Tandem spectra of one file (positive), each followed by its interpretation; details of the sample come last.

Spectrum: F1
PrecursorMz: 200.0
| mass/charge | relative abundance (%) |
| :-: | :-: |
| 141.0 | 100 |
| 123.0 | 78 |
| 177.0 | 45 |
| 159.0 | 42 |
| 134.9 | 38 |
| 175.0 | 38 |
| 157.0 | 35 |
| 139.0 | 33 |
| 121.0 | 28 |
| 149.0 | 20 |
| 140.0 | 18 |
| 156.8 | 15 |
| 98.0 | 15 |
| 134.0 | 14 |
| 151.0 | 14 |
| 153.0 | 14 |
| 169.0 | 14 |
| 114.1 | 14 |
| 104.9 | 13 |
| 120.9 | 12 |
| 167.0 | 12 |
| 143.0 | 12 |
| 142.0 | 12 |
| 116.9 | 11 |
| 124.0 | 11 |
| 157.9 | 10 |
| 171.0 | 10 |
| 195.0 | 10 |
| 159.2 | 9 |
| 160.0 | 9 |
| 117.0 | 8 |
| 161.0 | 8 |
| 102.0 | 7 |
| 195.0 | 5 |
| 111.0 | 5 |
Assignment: Likely inorganic or metal-containing ion. Retention 4.9 min.

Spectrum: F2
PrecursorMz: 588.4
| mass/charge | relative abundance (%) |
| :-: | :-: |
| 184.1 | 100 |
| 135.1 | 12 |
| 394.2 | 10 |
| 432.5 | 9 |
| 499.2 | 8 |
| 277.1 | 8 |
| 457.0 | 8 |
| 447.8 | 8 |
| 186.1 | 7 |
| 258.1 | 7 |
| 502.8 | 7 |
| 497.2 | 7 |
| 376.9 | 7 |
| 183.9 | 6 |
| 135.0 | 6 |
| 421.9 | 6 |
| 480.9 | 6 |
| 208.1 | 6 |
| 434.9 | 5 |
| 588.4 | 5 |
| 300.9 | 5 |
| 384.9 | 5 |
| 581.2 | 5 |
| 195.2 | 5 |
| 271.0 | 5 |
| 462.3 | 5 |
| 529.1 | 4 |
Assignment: Best ion formula, uncertain: C30H55NO8P+. A better scan would help confirm this. Retention 5.1 min.

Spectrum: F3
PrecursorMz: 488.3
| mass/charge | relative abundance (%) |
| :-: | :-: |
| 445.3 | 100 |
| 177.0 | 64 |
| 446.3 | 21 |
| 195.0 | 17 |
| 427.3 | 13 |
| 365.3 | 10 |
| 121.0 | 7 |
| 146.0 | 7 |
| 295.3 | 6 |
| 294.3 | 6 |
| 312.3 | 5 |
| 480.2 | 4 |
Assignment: A weak lead: LPE O-18:1, C23H48NO6P, [M+Na]+. Retention 6.9 min.

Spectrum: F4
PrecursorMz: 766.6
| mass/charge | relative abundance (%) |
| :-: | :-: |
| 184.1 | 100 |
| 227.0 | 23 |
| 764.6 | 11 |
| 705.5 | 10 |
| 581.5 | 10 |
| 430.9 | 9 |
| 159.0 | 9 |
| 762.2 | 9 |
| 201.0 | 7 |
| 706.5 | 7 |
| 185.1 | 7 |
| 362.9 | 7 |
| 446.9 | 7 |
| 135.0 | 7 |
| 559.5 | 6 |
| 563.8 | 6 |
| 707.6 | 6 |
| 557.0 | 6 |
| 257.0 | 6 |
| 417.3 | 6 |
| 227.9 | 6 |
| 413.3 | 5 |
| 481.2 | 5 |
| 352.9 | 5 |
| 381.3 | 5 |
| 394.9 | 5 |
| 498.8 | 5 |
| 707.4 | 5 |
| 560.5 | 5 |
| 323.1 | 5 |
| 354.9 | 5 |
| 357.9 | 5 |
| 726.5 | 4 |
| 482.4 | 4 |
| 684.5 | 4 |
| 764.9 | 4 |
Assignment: Best ion formula, uncertain: C44H81NO7P+. A better scan would help confirm this. Retention 9.4 min.

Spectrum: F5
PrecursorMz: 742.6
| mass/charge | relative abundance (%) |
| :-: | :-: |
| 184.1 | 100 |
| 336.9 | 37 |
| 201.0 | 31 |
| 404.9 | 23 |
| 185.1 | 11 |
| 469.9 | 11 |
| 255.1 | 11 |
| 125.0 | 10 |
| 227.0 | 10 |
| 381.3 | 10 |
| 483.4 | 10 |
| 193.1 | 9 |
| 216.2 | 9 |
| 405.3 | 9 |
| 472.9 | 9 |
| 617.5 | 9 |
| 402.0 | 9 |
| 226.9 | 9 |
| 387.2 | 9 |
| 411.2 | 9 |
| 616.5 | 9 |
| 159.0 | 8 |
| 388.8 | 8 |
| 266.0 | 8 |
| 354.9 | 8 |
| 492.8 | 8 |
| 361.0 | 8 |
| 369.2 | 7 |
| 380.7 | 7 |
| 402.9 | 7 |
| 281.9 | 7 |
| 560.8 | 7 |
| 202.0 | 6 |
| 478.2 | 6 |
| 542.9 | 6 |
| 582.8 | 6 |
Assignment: Best ion formula, uncertain: C41H81N3O6P+. Retention 9.5 min.

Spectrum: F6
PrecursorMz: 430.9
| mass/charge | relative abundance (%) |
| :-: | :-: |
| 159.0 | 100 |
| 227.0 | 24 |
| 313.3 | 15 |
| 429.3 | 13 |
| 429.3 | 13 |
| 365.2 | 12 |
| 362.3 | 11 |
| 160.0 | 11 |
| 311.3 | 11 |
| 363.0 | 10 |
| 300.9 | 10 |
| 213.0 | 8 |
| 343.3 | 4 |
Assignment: Likely inorganic or metal-containing ion. A better scan would help confirm this. Retention 9.5 min.

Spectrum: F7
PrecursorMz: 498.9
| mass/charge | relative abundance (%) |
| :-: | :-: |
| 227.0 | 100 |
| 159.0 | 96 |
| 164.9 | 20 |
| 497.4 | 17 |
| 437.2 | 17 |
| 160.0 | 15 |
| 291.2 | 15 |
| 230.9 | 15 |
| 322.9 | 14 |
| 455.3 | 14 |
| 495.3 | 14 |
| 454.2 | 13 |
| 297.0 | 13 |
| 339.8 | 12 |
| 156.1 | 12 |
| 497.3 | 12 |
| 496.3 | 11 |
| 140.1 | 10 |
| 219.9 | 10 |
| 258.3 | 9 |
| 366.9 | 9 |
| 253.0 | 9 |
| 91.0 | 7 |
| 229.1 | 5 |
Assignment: Likely inorganic or metal-containing ion. A better scan would help confirm this. Retention 9.7 min.

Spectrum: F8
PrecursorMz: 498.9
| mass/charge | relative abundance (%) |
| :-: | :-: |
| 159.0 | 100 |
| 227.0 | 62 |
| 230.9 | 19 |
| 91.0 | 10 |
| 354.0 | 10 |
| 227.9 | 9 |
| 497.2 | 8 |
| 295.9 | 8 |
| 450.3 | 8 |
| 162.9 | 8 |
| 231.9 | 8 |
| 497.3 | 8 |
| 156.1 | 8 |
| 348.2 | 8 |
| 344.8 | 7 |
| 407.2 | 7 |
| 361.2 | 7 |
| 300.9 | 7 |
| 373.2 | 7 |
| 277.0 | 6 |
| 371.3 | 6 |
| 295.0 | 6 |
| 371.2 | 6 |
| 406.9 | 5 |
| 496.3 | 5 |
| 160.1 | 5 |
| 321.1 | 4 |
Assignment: Likely inorganic or metal-containing ion. A better scan would help confirm this. Retention 10.2 min.

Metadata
Sample origin: Acropora yongei
Instrument: maXis
Study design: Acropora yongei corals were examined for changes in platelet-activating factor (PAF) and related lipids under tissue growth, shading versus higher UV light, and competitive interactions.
Method: C18 UPLC, positive ESI, maXis Q-TOF
Extract: 70% methanol
Material: coral tissue extract
Title: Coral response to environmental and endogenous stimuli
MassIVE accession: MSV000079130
